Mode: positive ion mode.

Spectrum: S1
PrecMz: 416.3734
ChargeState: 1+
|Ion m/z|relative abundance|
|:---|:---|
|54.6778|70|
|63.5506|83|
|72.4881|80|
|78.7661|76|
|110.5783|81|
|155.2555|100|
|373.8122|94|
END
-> Best ion formula, uncertain: C24H50NO4+. This scan alone may not settle the call. Much of the strong signal is not assigned to this ion. tR 15.0 min.

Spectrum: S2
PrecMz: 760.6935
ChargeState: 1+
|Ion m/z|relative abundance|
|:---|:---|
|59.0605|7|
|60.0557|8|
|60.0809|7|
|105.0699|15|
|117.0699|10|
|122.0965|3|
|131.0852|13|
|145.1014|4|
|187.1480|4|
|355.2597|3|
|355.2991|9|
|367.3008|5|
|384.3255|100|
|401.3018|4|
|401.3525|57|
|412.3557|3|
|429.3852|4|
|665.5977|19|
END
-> Small ions: 131.0852 C10H11+, 117.0699 C9H9+, 105.0699 C8H9+, 60.0809 C3H10N+, 59.0605 C2H7N2+. No formula scored well. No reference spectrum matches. tR 15.0 min.

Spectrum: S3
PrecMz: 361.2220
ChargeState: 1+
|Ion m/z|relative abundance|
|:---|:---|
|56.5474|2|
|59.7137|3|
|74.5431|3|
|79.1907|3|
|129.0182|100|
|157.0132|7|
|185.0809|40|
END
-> Tributyl citrate, CCCCOC(=O)CC(O)(CC(=O)OCCCC)C(=O)OCCCC or a close isomer (C18H32O7, [M+H]+). Class: Carboxylic acids and derivatives. Confidence 0.92. tR 14.6 min.
Assigned peaks: m/z 129.0182 C5H5O4+; m/z 157.0132 C6H5O5+; m/z 185.0809 C9H13O4+
Chance of each structure for C18H32O7 [M+H]+: Tributyl citrate, CCCCOC(=O)CC(O)(CC(=O)OCCCC)C(=O)OCCCC (41%); tris(2-methylpropyl) 2-hydroxypropane-1,2,3-tricarboxylate, CC(C)COC(=O)CC(O)(CC(=O)OCC(C)C)C(=O)OCC(C)C (5%); other (54%)

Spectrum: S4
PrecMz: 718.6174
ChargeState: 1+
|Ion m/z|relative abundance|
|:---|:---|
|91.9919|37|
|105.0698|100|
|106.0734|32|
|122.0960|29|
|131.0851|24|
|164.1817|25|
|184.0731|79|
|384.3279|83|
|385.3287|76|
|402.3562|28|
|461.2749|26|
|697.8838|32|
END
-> Small ions: 131.0851 C10H11+, 122.0960 C8H12N+, 105.0698 C8H9+. No formula scored well. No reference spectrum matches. tR 15.7 min.

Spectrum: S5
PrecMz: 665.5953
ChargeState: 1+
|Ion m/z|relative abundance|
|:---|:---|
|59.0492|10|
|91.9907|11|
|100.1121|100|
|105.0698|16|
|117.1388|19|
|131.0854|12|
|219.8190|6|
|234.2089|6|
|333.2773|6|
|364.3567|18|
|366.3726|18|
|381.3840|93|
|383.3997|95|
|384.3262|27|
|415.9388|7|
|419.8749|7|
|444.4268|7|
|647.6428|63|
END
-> Small ions: 131.0854 C10H11+, 117.1388 C6H17N2+, 105.0698 C8H9+, 100.1121 C6H14N+, 59.0492 C3H7O+. Ranked ion formulas (unconfirmed): C44H77N2O2+ 0.20. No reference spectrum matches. tR 14.6 min.

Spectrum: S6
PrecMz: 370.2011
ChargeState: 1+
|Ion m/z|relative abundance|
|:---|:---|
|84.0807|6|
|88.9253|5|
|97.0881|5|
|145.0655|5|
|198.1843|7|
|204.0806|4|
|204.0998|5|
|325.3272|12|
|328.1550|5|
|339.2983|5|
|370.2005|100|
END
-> Best ion formula, uncertain: C22H28NO4+. The call may need more than this one scan. tR 14.8 min.

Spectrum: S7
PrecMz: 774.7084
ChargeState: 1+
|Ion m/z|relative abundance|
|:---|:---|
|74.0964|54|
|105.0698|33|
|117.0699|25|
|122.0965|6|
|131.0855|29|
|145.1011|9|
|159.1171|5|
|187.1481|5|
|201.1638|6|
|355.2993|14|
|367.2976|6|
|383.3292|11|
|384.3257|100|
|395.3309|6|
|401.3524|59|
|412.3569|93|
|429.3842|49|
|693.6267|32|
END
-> Small ions: 159.1171 C12H15+, 145.1011 C11H13+, 131.0855 C10H11+, 122.0965 C8H12N+, 117.0699 C9H9+, 105.0698 C8H9+, 74.0964 C4H12N+. No formula scored well. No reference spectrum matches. tR 14.6 min.

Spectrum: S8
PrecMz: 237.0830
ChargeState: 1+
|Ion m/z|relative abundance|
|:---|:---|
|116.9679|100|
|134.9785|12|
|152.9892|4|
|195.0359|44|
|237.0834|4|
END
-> Likely calcium adduct ion: CaC8H21O3S+. Confidence 0.93. tR 15.5 min.

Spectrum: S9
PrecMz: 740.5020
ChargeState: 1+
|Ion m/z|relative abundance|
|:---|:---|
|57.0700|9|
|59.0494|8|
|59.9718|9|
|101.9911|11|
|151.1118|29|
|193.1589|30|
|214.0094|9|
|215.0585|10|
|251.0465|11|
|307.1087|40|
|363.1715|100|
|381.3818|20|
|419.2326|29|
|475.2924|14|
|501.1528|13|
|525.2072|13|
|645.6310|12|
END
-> Small ions: 151.1118 C10H15O+, 59.0494 C3H7O+, 57.0700 C4H9+. No formula scored well. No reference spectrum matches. tR 15.5 min.

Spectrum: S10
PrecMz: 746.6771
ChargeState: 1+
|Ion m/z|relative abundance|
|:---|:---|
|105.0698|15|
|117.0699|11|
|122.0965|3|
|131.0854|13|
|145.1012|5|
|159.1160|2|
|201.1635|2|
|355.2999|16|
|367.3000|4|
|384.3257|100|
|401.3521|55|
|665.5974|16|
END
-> Small ions: 131.0854 C10H11+, 117.0699 C9H9+, 105.0698 C8H9+. Ranked ion formulas (unconfirmed): C46H88N3O4+ 0.26. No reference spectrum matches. tR 15.4 min.

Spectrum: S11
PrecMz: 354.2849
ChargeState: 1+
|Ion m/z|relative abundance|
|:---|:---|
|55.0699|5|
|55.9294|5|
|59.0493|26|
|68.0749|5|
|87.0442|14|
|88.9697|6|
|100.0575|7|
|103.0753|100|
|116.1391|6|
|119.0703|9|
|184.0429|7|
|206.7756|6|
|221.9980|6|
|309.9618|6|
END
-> Small ions: 119.0703 C5H11O3+, 87.0442 C4H7O2+, 59.0493 C3H7O+. No formula scored well. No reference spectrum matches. tR 15.4 min.

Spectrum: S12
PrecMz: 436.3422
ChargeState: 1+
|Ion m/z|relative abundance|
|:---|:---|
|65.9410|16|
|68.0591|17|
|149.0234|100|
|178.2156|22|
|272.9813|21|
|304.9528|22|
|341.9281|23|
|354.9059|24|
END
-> Best ion formula, uncertain: C26H46NO4+. Much of the strong signal is not assigned to this ion. tR 15.2 min.

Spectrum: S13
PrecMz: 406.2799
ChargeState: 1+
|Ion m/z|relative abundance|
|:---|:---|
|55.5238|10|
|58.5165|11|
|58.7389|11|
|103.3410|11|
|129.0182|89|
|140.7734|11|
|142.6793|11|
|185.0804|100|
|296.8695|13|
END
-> Likely formula C20H36O7 ([M+NH4]+, ion C20H40NO7+). Class: Carboxylic acids and derivatives. This scan alone may not settle the call. Confidence 0.93. tR 14.6 min.
Assigned peaks: m/z 129.0182 C5H5O4+; m/z 185.0804 C9H13O4+
Chance of each structure for C20H36O7 [M+NH4]+: CCCCCCOC(=O)C(O)(CC(=O)OCCCC)CC(=O)OCCCC (25%); CCCCCCOC(=O)CC(O)(CC(=O)OCCCC)C(=O)OCCCC (in silico) (13%); tributyl 2-ethoxypropane-1,2,3-tricarboxylate, CCCCOC(=O)CC(CC(=O)OCCCC)(OCC)C(=O)OCCCC (3%); other (59%)

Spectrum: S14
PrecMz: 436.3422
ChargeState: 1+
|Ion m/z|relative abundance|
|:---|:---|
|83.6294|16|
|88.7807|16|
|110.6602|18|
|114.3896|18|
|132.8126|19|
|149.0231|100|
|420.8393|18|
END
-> Composition C26H46NO4+; not identified further. This scan alone may not settle the call. Much of the strong signal is not assigned to this ion. tR 14.5 min.

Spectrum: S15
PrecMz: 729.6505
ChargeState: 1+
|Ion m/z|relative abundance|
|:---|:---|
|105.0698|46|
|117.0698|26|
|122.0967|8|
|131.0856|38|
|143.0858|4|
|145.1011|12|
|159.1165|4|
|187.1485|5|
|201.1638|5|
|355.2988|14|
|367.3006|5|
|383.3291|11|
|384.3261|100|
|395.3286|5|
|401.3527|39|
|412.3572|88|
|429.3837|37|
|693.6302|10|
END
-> Precursor loses 2 H2O to 693.6302. Small ions: 145.1011 C11H13+, 131.0856 C10H11+, 122.0967 C8H12N+, 117.0698 C9H9+, 105.0698 C8H9+. Ranked ion formulas (unconfirmed): C46H85N2O4+ 0.37. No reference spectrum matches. tR 14.7 min.

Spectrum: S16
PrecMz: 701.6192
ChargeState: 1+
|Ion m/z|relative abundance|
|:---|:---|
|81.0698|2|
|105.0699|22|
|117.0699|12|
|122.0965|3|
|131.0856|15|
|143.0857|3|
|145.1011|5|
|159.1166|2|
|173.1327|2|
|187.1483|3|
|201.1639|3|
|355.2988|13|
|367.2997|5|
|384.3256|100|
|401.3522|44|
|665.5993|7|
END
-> [M+H]+ of C44H80N2O4; a weak lead is CCCCCCC(O)CCCCCCCCCCC(=O)NCc1cccc(CNC(=O)CCCCCCCCCCC(O)CCCCCC)c1 or something close to it. Class: Fatty Acyls. Confidence 0.54. tR 15.5 min.
Assigned peaks: m/z 105.0699 C8H9+; m/z 117.0699 C9H9+; m/z 131.0856 C10H11+; m/z 145.1011 C11H13+; m/z 355.2988 C25H39O+; m/z 367.2997 C26H39O+; m/z 384.3256 C26H42NO+; m/z 401.3522 C26H45N2O+; m/z 665.5993 C44H77N2O2+ loss of 2 H2O
Chance of each structure for C44H80N2O4 [M+H]+: CCCCCCC(O)CCCCCCCCCCC(=O)NCc1cccc(CNC(=O)CCCCCCCCCCC(O)CCCCCC)c1 (54%); other (46%)

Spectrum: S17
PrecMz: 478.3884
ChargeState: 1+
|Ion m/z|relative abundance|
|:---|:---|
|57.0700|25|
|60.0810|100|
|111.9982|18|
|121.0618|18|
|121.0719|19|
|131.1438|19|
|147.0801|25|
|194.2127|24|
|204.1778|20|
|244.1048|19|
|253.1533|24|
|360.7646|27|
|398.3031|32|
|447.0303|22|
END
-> Small ions: 131.1438 C8H19O+, 60.0810 C3H10N+, 57.0700 C4H9+. No formula scored well. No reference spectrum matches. tR 14.7 min.

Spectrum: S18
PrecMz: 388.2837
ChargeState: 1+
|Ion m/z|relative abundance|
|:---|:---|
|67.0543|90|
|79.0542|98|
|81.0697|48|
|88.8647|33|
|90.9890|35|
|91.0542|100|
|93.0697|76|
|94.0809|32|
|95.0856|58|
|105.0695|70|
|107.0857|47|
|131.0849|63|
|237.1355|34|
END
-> Best ion formula, uncertain: C24H38NO3+. Confidence 0.80. tR 14.6 min.
Assigned peaks: m/z 67.0543 C5H7+; m/z 79.0542 C6H7+; m/z 81.0697 C6H9+; m/z 91.0542 C7H7+; m/z 93.0697 C7H9+; m/z 95.0856 C7H11+; m/z 105.0695 C8H9+; m/z 107.0857 C8H11+; m/z 131.0849 C10H11+; m/z 237.1355 C13H19NO3+•

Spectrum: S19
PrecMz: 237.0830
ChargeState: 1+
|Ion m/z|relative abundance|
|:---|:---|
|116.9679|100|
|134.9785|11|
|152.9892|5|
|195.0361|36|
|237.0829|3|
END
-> Likely calcium adduct ion: CaC8H21O3S+. Confidence 0.93. tR 14.6 min.

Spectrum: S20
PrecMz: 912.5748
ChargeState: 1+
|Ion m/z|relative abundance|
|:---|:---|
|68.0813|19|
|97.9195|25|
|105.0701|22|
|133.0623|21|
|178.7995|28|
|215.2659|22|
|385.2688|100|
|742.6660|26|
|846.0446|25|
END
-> Best ion formula, uncertain: C52H83NO10P+. This scan alone may not settle the call. Much of the strong signal is not assigned to this ion. tR 14.6 min.

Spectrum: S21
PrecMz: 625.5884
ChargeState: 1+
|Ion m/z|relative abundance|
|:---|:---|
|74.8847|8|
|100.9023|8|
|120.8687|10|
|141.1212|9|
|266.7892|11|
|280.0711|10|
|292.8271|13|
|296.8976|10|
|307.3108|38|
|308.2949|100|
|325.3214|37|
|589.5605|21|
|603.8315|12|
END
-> Ranked ion formulas (unconfirmed): C38H77N2O4+ 0.63. Under C38H77N2O4+: assigned ions: 325.3214 C20H41N2O+, 308.2949 C20H38NO+, 307.3108 C20H39N2+. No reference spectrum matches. tR 15.3 min.

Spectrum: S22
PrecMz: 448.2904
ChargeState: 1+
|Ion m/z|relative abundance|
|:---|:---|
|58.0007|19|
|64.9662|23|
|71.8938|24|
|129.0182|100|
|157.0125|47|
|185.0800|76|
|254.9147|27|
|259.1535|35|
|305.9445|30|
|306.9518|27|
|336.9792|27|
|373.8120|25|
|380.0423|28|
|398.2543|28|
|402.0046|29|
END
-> Best ion formula, uncertain: C22H42NO8+. Confidence 0.59. tR 14.9 min.
Assigned peaks: m/z 129.0182 C5H5O4+; m/z 157.0125 C6H5O5+; m/z 185.0800 C9H13O4+; m/z 259.1535 C13H23O5+; m/z 398.2543 C21H36NO6+ loss of CH6O2

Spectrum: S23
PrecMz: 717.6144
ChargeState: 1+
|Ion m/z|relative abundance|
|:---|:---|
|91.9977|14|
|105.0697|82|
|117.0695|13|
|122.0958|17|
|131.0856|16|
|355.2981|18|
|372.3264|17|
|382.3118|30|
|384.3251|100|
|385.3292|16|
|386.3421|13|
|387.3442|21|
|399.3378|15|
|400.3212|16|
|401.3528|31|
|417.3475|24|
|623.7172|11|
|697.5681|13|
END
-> Small ions: 131.0856 C10H11+, 122.0958 C8H12N+, 117.0695 C9H9+, 105.0697 C8H9+. Ranked ion formulas (unconfirmed): C44H81N2O5+ 0.16. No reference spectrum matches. tR 15.1 min.

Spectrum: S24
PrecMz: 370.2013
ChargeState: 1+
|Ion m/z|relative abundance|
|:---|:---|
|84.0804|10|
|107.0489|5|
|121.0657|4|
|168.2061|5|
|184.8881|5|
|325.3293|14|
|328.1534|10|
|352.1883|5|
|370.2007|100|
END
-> Best ion formula, uncertain: C22H28NO4+. This scan alone may not settle the call. Confidence 0.72. tR 15.2 min.
Assigned peaks: m/z 84.0804 C5H10N+; m/z 107.0489 C7H7O+; m/z 328.1534 C19H22NO4+ loss of C3H6; m/z 352.1883 C22H26NO3+ loss of H2O; m/z 370.2007 C22H28NO4+ (precursor)

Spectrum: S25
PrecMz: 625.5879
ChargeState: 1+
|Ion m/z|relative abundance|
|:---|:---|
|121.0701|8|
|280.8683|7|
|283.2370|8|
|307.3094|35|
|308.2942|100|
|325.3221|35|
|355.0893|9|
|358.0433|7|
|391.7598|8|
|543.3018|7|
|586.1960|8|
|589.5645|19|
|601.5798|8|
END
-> [M+H]+ of C38H76N2O4; a weak lead is CCCCCCC(O)CCCCCCCCCCC(=O)NCCNC(=O)CCCCCCCCCCC(O)CCCCCC or something close to it. Class: Fatty Acyls. Confidence 0.52. tR 14.9 min.
Assigned peaks: m/z 283.2370 C16H31N2O2+; m/z 307.3094 C20H39N2+; m/z 308.2942 C20H38NO+; m/z 325.3221 C20H41N2O+; m/z 589.5645 C38H73N2O2+ loss of 2 H2O
Chance of each structure for C38H76N2O4 [M+H]+: CCCCCCC(O)CCCCCCCCCCC(=O)NCCNC(=O)CCCCCCCCCCC(O)CCCCCC (52%); other (48%)

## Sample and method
Organism: Homo sapiens
Mass spectrometer: Thermo Q Exactive Orbitrap
Preparation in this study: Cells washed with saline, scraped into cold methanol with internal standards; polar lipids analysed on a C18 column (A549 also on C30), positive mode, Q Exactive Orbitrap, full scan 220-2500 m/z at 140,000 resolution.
Strain: A549
Genotype: wild type
Material: lung cancer cells
Method: reversed phase C30, positive mode
Time: 24 hours
Dataset: Compare lipid homeostasis in two distinct non-small cell lung cancer cell lines
